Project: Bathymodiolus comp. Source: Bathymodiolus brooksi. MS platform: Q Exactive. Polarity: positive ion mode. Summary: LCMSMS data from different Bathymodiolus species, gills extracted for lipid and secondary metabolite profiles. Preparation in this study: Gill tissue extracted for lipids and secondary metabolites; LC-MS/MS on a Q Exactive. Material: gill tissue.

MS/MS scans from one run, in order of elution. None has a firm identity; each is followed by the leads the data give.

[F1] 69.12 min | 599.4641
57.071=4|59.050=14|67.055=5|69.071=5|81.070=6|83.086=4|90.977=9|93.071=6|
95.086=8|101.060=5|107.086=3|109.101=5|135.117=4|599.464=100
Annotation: Small ions: 109.101 C8H13+, 107.086 C8H11+, 101.060 C5H9O2+, 95.086 C7H11+, 93.071 C7H9+, 83.086 C6H11+, 81.070 C6H9+, 69.071 C5H9+, 67.055 C5H7+. Formula: undetermined. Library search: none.

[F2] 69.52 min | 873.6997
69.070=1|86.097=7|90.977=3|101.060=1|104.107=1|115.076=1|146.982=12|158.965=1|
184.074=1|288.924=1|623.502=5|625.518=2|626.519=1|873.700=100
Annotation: Small ions: 115.076 C6H11O2+, 104.107 C5H14NO+, 86.097 C5H12N+, 69.070 C5H9+. Formula: undetermined. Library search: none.

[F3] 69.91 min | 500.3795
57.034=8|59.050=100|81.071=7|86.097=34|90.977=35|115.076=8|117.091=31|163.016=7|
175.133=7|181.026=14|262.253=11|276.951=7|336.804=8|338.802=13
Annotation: Best ion formula, uncertain: C24H54NO9+.
Fragment ions: 175.133 C9H19O3+ | 117.091 C6H13O2+ | 115.076 C6H11O2+ | 81.071 C6H9+ | 59.050 C3H7O+ | 57.034 C3H5O+
